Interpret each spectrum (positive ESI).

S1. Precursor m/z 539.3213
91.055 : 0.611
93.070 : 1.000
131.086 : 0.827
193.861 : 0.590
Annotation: Best ion formula, uncertain: C29H47O9+. Estimated probability 0.67. CE 27.5.
Ranked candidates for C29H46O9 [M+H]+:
  CCC(O)C(C)C(=O)OCC(C)C=CC=C(C)C1OC(=O)CC(O)CCC(C)(O)C(OC(C)=O)C=CC1C 0.37
  other 0.63
Peak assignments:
  131.086 = C10H11+
  93.070 = C7H9+
  91.055 = C7H7+

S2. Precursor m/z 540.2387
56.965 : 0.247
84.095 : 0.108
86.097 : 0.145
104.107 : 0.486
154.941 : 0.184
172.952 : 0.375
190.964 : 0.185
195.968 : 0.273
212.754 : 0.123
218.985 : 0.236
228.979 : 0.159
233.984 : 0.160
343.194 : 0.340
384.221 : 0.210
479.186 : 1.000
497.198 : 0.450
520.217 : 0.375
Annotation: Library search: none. No formula scored well. Small ions: 104.107 C5H14NO+, 86.097 C5H12N+. CE 27.5.

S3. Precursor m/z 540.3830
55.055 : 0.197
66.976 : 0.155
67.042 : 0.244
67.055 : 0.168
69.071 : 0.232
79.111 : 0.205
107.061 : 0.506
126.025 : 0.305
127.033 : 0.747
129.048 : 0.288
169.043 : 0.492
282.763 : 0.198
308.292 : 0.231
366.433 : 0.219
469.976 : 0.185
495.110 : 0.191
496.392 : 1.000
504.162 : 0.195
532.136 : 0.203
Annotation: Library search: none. No formula scored well. Small ions: 107.061 C6H7N2+, 67.055 C5H7+. CE 27.5.

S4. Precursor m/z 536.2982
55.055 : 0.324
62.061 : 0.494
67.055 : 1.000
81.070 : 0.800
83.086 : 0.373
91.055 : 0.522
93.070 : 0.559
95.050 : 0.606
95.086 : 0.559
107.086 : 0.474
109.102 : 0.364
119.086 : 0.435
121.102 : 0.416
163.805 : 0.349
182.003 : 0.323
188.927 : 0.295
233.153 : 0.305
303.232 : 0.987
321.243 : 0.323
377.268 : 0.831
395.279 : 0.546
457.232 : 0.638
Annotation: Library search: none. No formula scored well. Small ions: 121.102 C9H13+, 119.086 C9H11+, 109.102 C8H13+, 107.086 C8H11+, 95.086 C7H11+, 95.050 C6H7O+, 93.070 C7H9+, 91.055 C7H7+, 83.086 C6H11+, 81.070 C6H9+, 67.055 C5H7+. CE 27.5.

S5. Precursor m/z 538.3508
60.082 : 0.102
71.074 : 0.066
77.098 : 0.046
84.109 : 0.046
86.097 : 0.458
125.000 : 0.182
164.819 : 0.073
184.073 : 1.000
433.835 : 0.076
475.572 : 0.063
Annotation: Likely formula C26H52NO8P ([M+H]+, ion C26H53NO8P+). Estimated probability 0.74. CE 27.5.
Peak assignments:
  184.073 = C5H15NO4P+
  125.000 = C2H6O4P+
  86.097 = C5H12N+
  60.082 = C3H10N+

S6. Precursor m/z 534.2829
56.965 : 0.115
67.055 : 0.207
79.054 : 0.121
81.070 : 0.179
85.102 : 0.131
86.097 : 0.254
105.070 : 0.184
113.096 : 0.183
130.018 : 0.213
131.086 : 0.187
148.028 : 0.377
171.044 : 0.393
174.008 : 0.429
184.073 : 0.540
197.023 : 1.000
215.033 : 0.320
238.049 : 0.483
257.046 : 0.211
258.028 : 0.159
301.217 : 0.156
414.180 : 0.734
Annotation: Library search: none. No formula scored well. Small ions: 131.086 C10H11+, 113.096 C7H13O+, 105.070 C8H9+, 86.097 C5H12N+, 85.102 C6H13+, 81.070 C6H9+, 79.054 C6H7+. CE 27.5.

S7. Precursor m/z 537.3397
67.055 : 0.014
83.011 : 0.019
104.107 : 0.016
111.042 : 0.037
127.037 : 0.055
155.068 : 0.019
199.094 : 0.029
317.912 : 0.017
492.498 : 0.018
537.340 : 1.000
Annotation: Likely CC(C)(C)CC(C)(C)c1ccc(OCCOCCOCCOCCOCCOCCOCCO)cc1 (C28H50O8, [M+Na]+). Estimated probability 0.70. CE 27.5.
Ranked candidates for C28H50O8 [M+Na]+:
  CC(C)(C)CC(C)(C)c1ccc(OCCOCCOCCOCCOCCOCCOCCO)cc1 0.70
  other 0.30
Peak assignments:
  537.340 = C28H50NaO8+ precursor
  199.094 = C8H16NaO4+
  155.068 = C6H12NaO3+
  127.037 = C4H8NaO3+
  111.042 = C4H8NaO2+
  83.011 = C2H4NaO2+
  67.055 = C5H7+

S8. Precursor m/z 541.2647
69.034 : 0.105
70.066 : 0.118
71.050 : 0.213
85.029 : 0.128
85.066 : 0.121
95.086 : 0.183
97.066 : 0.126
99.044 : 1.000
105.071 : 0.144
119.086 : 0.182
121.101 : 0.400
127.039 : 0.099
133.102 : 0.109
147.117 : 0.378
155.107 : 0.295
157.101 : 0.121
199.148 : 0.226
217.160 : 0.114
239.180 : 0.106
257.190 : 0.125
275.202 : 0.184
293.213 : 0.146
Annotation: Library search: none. No formula scored well. Mass differences fit C12H20O10 to 217.160. Small ions: 157.101 C12H13+, 155.107 C9H15O2+, 147.117 C11H15+, 133.102 C10H13+, 127.039 C6H7O3+, 121.101 C9H13+, 119.086 C9H11+, 99.044 C5H7O2+. CE 27.5.

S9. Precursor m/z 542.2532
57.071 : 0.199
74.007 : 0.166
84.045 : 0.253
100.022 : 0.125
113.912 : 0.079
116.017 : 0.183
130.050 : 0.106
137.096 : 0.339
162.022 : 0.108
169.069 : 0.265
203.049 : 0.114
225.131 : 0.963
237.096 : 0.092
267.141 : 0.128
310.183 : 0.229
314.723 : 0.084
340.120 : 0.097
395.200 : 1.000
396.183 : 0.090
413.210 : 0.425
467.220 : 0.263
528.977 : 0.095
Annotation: Best ion formula, uncertain: C25H40N3O8S+. Estimated probability 0.57. CE 27.5.
Peak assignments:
  395.200 = C20H31N2O4S+
  310.183 = C17H28NO2S+
  267.141 = C15H23O2S+
  225.131 = C13H21OS+
  169.069 = C9H13OS+
  137.096 = C9H13O+
  130.050 = C5H8NO3+
  116.017 = C4H6NOS+
  100.022 = C4H6NS+
  84.045 = C4H6NO+
  74.007 = C2H4NS+
  57.071 = C4H9+

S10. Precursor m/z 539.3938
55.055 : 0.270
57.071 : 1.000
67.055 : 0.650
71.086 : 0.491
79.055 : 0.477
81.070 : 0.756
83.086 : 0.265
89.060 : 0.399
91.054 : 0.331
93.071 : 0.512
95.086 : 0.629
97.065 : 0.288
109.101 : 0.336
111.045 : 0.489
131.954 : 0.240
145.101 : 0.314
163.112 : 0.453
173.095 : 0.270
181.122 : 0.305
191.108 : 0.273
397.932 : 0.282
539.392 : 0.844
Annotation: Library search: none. No formula scored well. Small ions: 163.112 C11H15O+, 145.101 C11H13+, 111.045 C6H7O2+, 109.101 C8H13+, 97.065 C6H9O+, 95.086 C7H11+, 91.054 C7H7+, 89.060 C4H9O2+, 83.086 C6H11+, 81.070 C6H9+, 79.055 C6H7+, 71.086 C5H11+, 67.055 C5H7+. CE 27.5.

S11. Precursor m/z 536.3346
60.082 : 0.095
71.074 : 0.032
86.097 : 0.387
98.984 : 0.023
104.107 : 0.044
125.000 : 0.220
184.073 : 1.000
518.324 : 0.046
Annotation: Likely formula C26H50NO8P ([M+H]+, ion C26H51NO8P+). Class: Glycerophospholipids. Estimated probability 0.97. CE 27.5.
Peak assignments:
  518.324 = C26H49NO7P+ loss of H2O
  184.073 = C5H15NO4P+
  125.000 = C2H6O4P+
  104.107 = C5H14NO+
  86.097 = C5H12N+
  60.082 = C3H10N+

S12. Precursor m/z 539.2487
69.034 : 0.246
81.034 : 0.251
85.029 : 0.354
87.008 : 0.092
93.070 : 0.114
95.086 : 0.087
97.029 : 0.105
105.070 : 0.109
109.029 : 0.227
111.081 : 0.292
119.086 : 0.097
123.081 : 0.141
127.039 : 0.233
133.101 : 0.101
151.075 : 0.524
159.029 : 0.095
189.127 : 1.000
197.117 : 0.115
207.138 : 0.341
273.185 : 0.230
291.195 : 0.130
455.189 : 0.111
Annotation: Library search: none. Candidate ion formulas, none certain: C27H39O11+, score 0.84. Top candidate: [M+H]+ of C27H38O11. Assuming C27H39O11+: peaks explained: 273.185 C18H25O2+, 207.138 C13H19O2+, 197.117 C11H17O3+, 189.127 C13H17O+, 159.029 C6H7O5+, 151.075 C9H11O2+, 133.101 C10H13+, 127.039 C6H7O3+, 123.081 C8H11O+, 119.086 C9H11+, 111.081 C7H11O+, 109.029 C6H5O2+, 105.070 C8H9+, 97.029 C5H5O2+, 95.086 C7H11+, 93.070 C7H9+, 87.008 C3H3O3+, 85.029 C4H5O2+, 81.034 C5H5O+, 69.034 C4H5O+. CE 27.5.

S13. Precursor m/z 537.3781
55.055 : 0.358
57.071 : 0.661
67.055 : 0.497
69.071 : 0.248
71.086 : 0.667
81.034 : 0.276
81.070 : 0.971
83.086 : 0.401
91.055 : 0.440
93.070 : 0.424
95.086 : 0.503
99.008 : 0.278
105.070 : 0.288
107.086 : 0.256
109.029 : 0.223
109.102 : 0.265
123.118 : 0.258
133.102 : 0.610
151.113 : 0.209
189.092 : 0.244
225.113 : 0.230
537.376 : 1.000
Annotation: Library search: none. No formula scored well. Small ions: 133.102 C10H13+, 123.118 C9H15+, 109.102 C8H13+, 109.029 C6H5O2+, 107.086 C8H11+, 105.070 C8H9+, 95.086 C7H11+, 93.070 C7H9+, 91.055 C7H7+, 83.086 C6H11+, 81.070 C6H9+, 71.086 C5H11+, 67.055 C5H7+. CE 27.5.

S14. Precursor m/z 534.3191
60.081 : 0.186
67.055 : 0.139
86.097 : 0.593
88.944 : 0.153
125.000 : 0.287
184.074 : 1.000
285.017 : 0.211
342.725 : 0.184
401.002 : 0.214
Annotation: A weak lead: PC 18:2, C26H48NO8P, [M+H]+. Estimated probability 0.69. CE 27.5.
Peak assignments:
  184.074 = C5H15NO4P+
  125.000 = C2H6O4P+
  86.097 = C5H12N+
  67.055 = C5H7+
  60.081 = C3H10N+

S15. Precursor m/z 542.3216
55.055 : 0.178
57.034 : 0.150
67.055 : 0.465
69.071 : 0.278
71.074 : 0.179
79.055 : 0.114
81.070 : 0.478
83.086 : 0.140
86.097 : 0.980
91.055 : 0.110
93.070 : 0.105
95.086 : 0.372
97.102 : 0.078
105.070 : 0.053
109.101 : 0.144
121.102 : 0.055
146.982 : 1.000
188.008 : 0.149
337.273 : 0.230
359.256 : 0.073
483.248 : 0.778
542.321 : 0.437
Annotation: Probably LPC 18:2, C26H50NO7P, as [M+Na]+. Estimated probability 0.85. CE 27.5.
Peak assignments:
  542.321 = C26H50NNaO7P+ precursor
  483.248 = C23H41NaO7P+ loss of C3H9N
  359.256 = C21H36NaO3+
  337.273 = C21H37O3+
  188.008 = C4H8NNaO4P+
  146.982 = C2H5NaO4P+
  121.102 = C9H13+
  109.101 = C8H13+
  105.070 = C8H9+
  97.102 = C7H13+
  95.086 = C7H11+
  93.070 = C7H9+
  91.055 = C7H7+
  86.097 = C5H12N+
  83.086 = C6H11+
  81.070 = C6H9+
  79.055 = C6H7+
  69.071 = C5H9+
  67.055 = C5H7+
  57.034 = C3H5O+
  55.055 = C4H7+

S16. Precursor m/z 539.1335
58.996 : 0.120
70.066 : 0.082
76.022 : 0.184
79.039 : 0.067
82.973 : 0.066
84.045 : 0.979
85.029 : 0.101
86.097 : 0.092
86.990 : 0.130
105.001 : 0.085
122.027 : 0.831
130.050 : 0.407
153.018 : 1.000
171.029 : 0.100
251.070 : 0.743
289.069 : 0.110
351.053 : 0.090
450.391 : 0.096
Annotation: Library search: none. Candidate ion formulas, none certain: C23H27N2O11S+, score 0.20. Small ions: 130.050 C5H8NO3+, 85.029 C4H5O2+, 84.045 C4H6NO+, 79.039 C2H7O3+, 70.066 C4H8N+. CE 27.5.

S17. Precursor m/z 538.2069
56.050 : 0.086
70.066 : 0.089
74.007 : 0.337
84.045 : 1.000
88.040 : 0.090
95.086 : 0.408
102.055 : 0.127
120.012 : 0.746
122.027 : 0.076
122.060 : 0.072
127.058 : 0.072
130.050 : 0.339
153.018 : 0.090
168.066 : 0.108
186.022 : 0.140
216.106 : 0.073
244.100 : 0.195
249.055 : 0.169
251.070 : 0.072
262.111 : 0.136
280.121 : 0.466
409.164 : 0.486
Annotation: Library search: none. No formula scored well. Small ions: 168.066 C8H10NO3+, 130.050 C5H8NO3+, 122.060 C7H8NO+, 102.055 C4H8NO2+, 95.086 C7H11+, 88.040 C3H6NO2+, 84.045 C4H6NO+, 70.066 C4H8N+. CE 27.5.

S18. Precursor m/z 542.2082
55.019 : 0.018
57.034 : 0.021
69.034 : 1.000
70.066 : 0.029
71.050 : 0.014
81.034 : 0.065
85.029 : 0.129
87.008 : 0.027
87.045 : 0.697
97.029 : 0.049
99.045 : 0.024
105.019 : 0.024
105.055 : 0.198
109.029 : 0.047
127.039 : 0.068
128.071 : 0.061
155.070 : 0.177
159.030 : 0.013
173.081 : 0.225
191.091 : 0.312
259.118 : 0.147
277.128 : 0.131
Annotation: Best ion formula, uncertain: C21H36NO15+. Estimated probability 0.61. CE 27.5.
Peak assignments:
  277.128 = C12H21O7+
  259.118 = C12H19O6+
  191.091 = C8H15O5+
  173.081 = C8H13O4+
  155.070 = C8H11O3+
  127.039 = C6H7O3+
  109.029 = C6H5O2+
  105.055 = C4H9O3+
  97.029 = C5H5O2+
  87.045 = C4H7O2+
  85.029 = C4H5O2+
  81.034 = C5H5O+
  69.034 = C4H5O+

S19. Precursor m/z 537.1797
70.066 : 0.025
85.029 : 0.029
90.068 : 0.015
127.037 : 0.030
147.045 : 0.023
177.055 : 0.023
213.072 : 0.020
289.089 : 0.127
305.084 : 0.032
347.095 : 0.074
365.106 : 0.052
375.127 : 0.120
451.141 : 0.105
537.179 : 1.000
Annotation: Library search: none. No formula scored well. Mass differences fit C6H10O5 to 375.127. Small ions: 70.066 C4H8N+. CE 27.5.

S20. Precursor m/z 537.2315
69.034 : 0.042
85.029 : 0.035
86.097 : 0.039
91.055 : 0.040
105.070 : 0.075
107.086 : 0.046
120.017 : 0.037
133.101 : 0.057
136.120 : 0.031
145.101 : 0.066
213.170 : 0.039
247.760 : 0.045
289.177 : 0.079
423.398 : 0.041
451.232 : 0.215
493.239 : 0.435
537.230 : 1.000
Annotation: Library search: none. No formula scored well. Mass differences fit C3H2O3 to 451.232. Small ions: 145.101 C11H13+, 133.101 C10H13+, 107.086 C8H11+, 105.070 C8H9+, 91.055 C7H7+, 86.097 C5H12N+, 85.029 C4H5O2+. CE 27.5.

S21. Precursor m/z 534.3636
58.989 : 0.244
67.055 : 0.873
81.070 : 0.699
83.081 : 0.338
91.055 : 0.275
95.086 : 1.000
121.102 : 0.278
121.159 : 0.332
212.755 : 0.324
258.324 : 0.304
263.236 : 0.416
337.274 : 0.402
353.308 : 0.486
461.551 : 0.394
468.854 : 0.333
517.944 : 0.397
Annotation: Best ion formula, uncertain: C27H52NO9+. Estimated probability 0.79. CE 27.5.
Peak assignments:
  353.308 = C25H39N+•
  337.274 = C21H37O3+
  121.102 = C9H13+
  95.086 = C7H11+
  91.055 = C7H7+
  81.070 = C6H9+
  67.055 = C5H7+

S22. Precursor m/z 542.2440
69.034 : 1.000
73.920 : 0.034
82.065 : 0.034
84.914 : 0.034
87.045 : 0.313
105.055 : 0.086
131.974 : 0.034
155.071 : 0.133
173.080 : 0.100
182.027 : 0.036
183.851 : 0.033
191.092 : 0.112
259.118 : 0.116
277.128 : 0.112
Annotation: Best ion formula, uncertain: C22H40NO14+. Estimated probability 0.79. CE 27.5.
Ranked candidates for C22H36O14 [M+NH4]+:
  CC(O)CC(=O)OCC(OC(=O)CC(C)O)C(OC=O)C(COC(=O)CC(C)O)OC(=O)CC(C)O 0.13
  other 0.87
Peak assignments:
  277.128 = C12H21O7+
  259.118 = C12H19O6+
  191.092 = C8H15O5+
  173.080 = C8H13O4+
  155.071 = C8H11O3+
  105.055 = C4H9O3+
  87.045 = C4H7O2+
  69.034 = C4H5O+

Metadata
Study organism: Physcomitrium patens
Acquired on: Q Exactive
Title: Reference metabolome of Physcomitrium patens, several tissues, redundant spectra removed
